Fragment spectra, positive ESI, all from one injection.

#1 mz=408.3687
strong (>30%): 89.0597 133.0859 195.1227 [C8H19O5+] 391.3418 [C22H47O5+ (loss of NH3)]
medium (5-30%): 85.1013 [C6H13+] 107.0703 [C4H11O3+] 151.0965 [C6H15O4+] 177.1121
weak (<5%): 97.1012 285.2787
Result: [M+NH4]+ of C22H46O5; a weak lead is 2-[2-[2-(2-tetradecoxyethoxy)ethoxy]ethoxy]ethanol, CCCCCCCCCCCCCCOCCOCCOCCOCCO or something close to it. Likely class: Organooxygen compounds. tR 11.4 min.
Chance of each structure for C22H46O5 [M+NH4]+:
- 2-[2-[2-(2-tetradecoxyethoxy)ethoxy]ethoxy]ethanol, CCCCCCCCCCCCCCOCCOCCOCCOCCO (0.69)
- something else (0.31)

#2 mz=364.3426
strong (>30%): 89.0598 151.0965 [C6H15O4+]
medium (5-30%): 85.1013 [C6H13+] 107.0703 [C4H11O3+] 133.0859 347.3157 [C20H43O4+ (loss of NH3)]
weak (<5%): 83.0857 97.1013
Result: [M+NH4]+ of C20H42O4; a weak lead is 2-[2-(2-tetradecoxyethoxy)ethoxy]ethanol, CCCCCCCCCCCCCCOCCOCCOCCO or something close to it. Likely class: Organooxygen compounds. tR 11.4 min.
Chance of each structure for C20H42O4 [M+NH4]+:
- 2-[2-(2-tetradecoxyethoxy)ethoxy]ethanol, CCCCCCCCCCCCCCOCCOCCOCCO (0.61)
- something else (0.39)

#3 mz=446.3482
strong (>30%): 81.0701 [C6H9+] 95.0855 [C7H11+] 109.1013 [C8H13+] 123.1169 [C9H15+] 135.1168 [C10H15+] 161.0808 [C7H13O4+] 187.1329 [C10H19O3+] 217.1953 [C16H25+] 235.2059 [C16H27O+] 243.1958 [C14H27O3+]
Result: Ion formula probably C24H48NO6+. tR 11.4 min.
Chance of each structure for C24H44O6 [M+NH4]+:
- Sorbitan monooleate, CCCCCCCCC=CCCCCCCCC(=O)OCC(O)C1OCC(O)C1O (0.23)
- something else (0.77)

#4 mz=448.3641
strong (>30%): 81.0701 [C6H9+] 95.0857 [C7H11+] 243.1958 [C14H27O3+] 299.2218
medium (5-30%): 87.0442 [C4H7O2+] 109.1011 [C8H13+] 111.1168 [C8H15+] 173.1538 [C10H21O2+] 203.1796 [C15H23+] 221.1902 [C15H25O+]
Result: Ion C24H50NO6+, likely [M+NH4]+ of C24H46O6; structure open. A better scan would help confirm this. tR 11.4 min.

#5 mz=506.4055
strong (>30%): 199.1328 [C11H19O3+] 253.1953 [C19H25+] 299.2007 327.2527
medium (5-30%): 95.0854 [C7H11+] 109.1010 [C8H13+] 183.1376 [C11H19O2+] 191.1644 [C10H23O3+] 211.1493 215.1272 [C11H19O4+]
Result: Ion formula probably C27H56NO7+. A better scan would help confirm this. tR 11.4 min.

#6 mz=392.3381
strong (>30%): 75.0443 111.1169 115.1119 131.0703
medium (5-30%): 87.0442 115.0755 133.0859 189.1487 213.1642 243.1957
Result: Formula candidates: C21H46NO5+, score 0.61. If C21H46NO5+: fragment formulas: 213.1642 C16H21+, 189.1487 C10H21O3+, 131.0703 C6H11O3+, 115.1119 C7H15O+, 115.0755 C6H11O2+, 111.1169 C8H15+, 87.0442 C4H7O2+, 75.0443 C3H7O2+. tR 11.5 min.

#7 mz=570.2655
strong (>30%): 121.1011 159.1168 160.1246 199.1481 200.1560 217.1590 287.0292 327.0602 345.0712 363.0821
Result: Small ions: 159.1168 C12H15+, 121.1011 C9H13+. tR 11.5 min.

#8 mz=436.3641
strong (>30%): 111.1168 [C8H15+] 115.1118 [C7H15O+] 131.1067 [C7H15O2+]
medium (5-30%): 129.1274 [C8H17O+] 141.1273 [C9H17O+] 149.1173 [C7H17O3+] 173.1536 [C10H21O2+] 191.1642 [C10H23O3+] 199.1694 [C12H23O2+] 203.1639 [C11H23O3+]
Result: Ion C23H50NO6+, likely [M+NH4]+ of C23H46O6; structure open. A better scan would help confirm this. tR 11.5 min.

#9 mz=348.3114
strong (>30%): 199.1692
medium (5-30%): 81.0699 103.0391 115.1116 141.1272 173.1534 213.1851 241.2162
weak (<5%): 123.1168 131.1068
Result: Ion C19H42NO4+, likely [M+NH4]+ of C19H38O4; structure open. Much of the strong signal is not assigned to this ion. tR 11.5 min.

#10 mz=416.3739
strong (>30%): 95.0856 [C7H11+] 107.0856 [C8H11+] 109.1011 [C8H13+] 135.1168 [C10H15+] 191.1645 [C10H23O3+]
medium (5-30%): 115.1117 [C7H15O+] 121.1011 [C9H13+] 153.1276 [C10H17O+] 183.1382 [C11H19O2+] 191.1802 [C14H23+]
Result: Ion C24H50NO4+, likely [M+NH4]+ of C24H46O4; structure open. tR 11.5 min.

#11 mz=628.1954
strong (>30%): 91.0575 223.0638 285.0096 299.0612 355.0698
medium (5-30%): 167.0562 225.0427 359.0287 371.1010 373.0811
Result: Reads as siloxane background ion. tR 11.6 min.

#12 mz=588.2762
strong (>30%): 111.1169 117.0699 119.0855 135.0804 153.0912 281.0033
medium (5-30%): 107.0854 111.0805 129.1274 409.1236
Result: Small ions: 153.0912 C9H13O2+, 135.0804 C9H11O+, 129.1274 C8H17O+, 119.0855 C9H11+, 117.0699 C9H9+, 111.1169 C8H15+, 111.0805 C7H11O+, 107.0854 C8H11+. tR 11.6 min.

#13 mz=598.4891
strong (>30%): 89.0598 133.0858
medium (5-30%): 83.0856 [C6H11+] 85.1012 [C6H13+] 97.1014 [C7H13+] 111.1169 [C8H15+] 117.0911 [C6H13O2+] 177.1120 371.2292 581.4617 [C31H65O9+ (loss of NH3)]
Result: [M+NH4]+ of C31H64O9; a weak lead is CCCCCCCCCCCCCCCOCCOCCOCCOCCOCCOCCOCCOCCO or something close to it. Likely class: Organooxygen compounds. tR 11.6 min.
Chance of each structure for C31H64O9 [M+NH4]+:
- CCCCCCCCCCCCCCCOCCOCCOCCOCCOCCOCCOCCOCCO (0.66)
- something else (0.34)

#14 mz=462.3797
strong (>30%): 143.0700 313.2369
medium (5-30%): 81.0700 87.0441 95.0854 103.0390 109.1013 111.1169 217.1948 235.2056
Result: Formula candidates: C25H52NO6+, score 0.60. The first would be C25H48O6 as [M+NH4]+. If C25H52NO6+: main product ions: 235.2056 C16H27O+, 217.1948 C16H25+, 143.0700 C7H11O3+, 111.1169 C8H15+, 109.1013 C8H13+, 103.0390 C4H7O3+, 95.0854 C7H11+, 87.0441 C4H7O2+, 81.0700 C6H9+. tR 11.6 min.

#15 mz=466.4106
strong (>30%): 89.0598 133.0859
medium (5-30%): 85.1013 [C6H13+] 111.1169 [C8H15+] 151.0965 [C6H15O4+] 177.1121 239.1489 [C10H23O6+] 449.3839 [C25H53O6+ (loss of NH3)]
weak (<5%): 83.0856 [C6H11+] 97.1012 [C7H13+]
Result: [M+NH4]+ of C25H52O6; a weak lead is CCCCCCCCCCCCCCCOCCOCCOCCOCCOCCO or something close to it. Likely class: Organooxygen compounds. tR 11.6 min.
Chance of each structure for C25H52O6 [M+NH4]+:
- CCCCCCCCCCCCCCCOCCOCCOCCOCCOCCO (0.53)
- something else (0.47)

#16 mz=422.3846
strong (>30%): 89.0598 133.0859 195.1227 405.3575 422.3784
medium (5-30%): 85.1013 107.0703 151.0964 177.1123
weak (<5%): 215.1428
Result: Mass differences fit NH3 to 405.3575. Small ions: 151.0964 C6H15O4+, 133.0859 C6H13O3+, 107.0703 C4H11O3+, 89.0598 C4H9O2+, 85.1013 C6H13+. tR 11.6 min.

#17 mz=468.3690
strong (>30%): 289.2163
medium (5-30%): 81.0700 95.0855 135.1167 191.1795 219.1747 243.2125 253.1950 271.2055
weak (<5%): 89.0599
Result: Ion C27H50NO5+, likely [M+NH4]+ of C27H46O5; structure open. Much of the strong signal is not assigned to this ion. tR 11.6 min.

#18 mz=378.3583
strong (>30%): 89.0598 151.0966 [C6H15O4+]
medium (5-30%): 85.1014 [C6H13+] 107.0700 [C4H11O3+] 133.0860 361.3320 [C21H45O4+ (loss of NH3)]
weak (<5%): 83.0857 87.0441 [C4H7O2+] 95.0856 97.1012
Result: [M+NH4]+ of C21H44O4; a weak lead is 2-[2-(2-pentadecoxyethoxy)ethoxy]ethanol, CCCCCCCCCCCCCCCOCCOCCOCCO or something close to it. Likely class: Organooxygen compounds. tR 11.7 min.
Chance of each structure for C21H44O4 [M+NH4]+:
- 2-[2-(2-pentadecoxyethoxy)ethoxy]ethanol, CCCCCCCCCCCCCCCOCCOCCOCCO (0.66)
- something else (0.34)

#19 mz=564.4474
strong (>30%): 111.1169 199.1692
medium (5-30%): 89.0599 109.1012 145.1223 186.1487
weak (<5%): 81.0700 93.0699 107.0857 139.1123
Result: Formula candidates: C30H62NO8+, score 0.82. The first would be C30H58O8 as [M+NH4]+. If C30H62NO8+: fragment formulas: 199.1692 C12H23O2+, 186.1487 C10H20NO2+, 145.1223 C8H17O2+, 111.1169 C8H15+, 109.1012 C8H13+. tR 11.7 min.

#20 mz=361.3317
strong (>30%): 81.0701 [C6H9+] 89.0598 119.0857 [C9H11+] 322.1353
Result: [M+H]+ of C21H44O4; a weak lead is 2-[2-(2-pentadecoxyethoxy)ethoxy]ethanol, CCCCCCCCCCCCCCCOCCOCCOCCO or something close to it. Likely class: Organooxygen compounds. A better scan would help confirm this. tR 11.7 min.
Chance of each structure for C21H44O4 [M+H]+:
- 2-[2-(2-pentadecoxyethoxy)ethoxy]ethanol, CCCCCCCCCCCCCCCOCCOCCOCCO (0.38)
- something else (0.62)

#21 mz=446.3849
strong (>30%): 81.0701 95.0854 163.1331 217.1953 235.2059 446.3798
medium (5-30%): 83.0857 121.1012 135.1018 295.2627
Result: Formula candidates: C25H52NO5+, score 0.80. If C25H52NO5+: main product ions: 235.2059 C16H27O+, 217.1953 C16H25+, 163.1331 C8H19O3+, 135.1018 C6H15O3+, 121.1012 C9H13+, 95.0854 C7H11+, 83.0857 C6H11+, 81.0701 C6H9+. tR 11.7 min.

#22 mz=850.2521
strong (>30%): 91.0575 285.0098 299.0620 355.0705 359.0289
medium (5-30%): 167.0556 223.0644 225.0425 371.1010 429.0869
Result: Reads as siloxane background ion. tR 11.7 min.

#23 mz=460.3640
strong (>30%): 81.0699 [C6H9+] 95.0857 [C7H11+] 109.1012 [C8H13+] 111.0442 [C6H7O2+] 111.1169 [C8H15+] 139.0753 [C8H11O2+] 171.0653 [C8H11O4+] 253.1793 [C15H25O3+] 283.2635 [C18H35O2+] 311.2594
Result: Ion C25H50NO6+, likely [M+NH4]+ of C25H46O6; structure open. Likely class: Fatty Acyls. A better scan would help confirm this. tR 11.7 min.

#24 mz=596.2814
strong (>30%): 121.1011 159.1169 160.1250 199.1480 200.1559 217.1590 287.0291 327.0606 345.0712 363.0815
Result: Small ions: 159.1169 C12H15+, 121.1011 C9H13+. Formula candidates: C28H42N3O11+, score 0.16. tR 11.8 min.

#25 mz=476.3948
strong (>30%): 327.2532
medium (5-30%): 95.0859 [C7H11+] 103.0393 [C4H7O3+] 111.1169 [C8H15+] 115.1117 [C7H15O+] 173.1535 [C10H21O2+] 175.0966 [C8H15O4+] 199.1330 [C11H19O3+] 215.1279 [C11H19O4+] 285.2068
Result: Ion formula probably C26H54NO6+. A better scan would help confirm this. tR 11.8 min.

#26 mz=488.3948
strong (>30%): 243.1956 [C14H27O3+]
medium (5-30%): 81.0701 [C6H9+] 95.0856 [C7H11+] 97.1013 [C7H13+] 109.1013 [C8H13+] 111.1169 [C8H15+] 217.1953 [C16H25+] 235.2058 [C16H27O+] 253.2160 [C16H29O2+] 271.2270 [C16H31O3+]
Result: The ion is C27H54NO6+. A better scan would help confirm this. tR 11.9 min.

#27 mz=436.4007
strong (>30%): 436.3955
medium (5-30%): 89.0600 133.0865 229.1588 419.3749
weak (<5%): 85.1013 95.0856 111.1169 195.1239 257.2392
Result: Mass differences fit NH3 to 419.3749. Small ions: 111.1169 C8H15+, 95.0856 C7H11+, 89.0600 C4H9O2+, 85.1013 C6H13+. tR 12.0 min.

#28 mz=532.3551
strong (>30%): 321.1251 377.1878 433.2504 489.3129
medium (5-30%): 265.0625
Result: Formula candidates: C31H51NO4P+, score 0.39. tR 12.0 min.

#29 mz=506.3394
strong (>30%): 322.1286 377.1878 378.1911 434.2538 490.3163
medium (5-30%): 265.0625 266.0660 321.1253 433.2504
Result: Ion formula probably C29H49NO4P+. A better scan would help confirm this. tR 12.0 min.

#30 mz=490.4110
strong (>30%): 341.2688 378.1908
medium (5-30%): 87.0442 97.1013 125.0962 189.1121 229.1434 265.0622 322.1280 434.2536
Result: The ion is C27H56NO6+. A better scan would help confirm this. tR 12.0 min.

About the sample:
Source given for the study: environmental samples
Acquired on: Q Exactive
Preparation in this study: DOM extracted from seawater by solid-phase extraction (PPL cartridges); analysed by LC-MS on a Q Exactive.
Method: Q Exactive LC-MS
Setting: coral reef
Extract: solid-phase extraction (PPL)
Material: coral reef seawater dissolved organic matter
Dataset: DOM - Curacao Coral Reef
Repository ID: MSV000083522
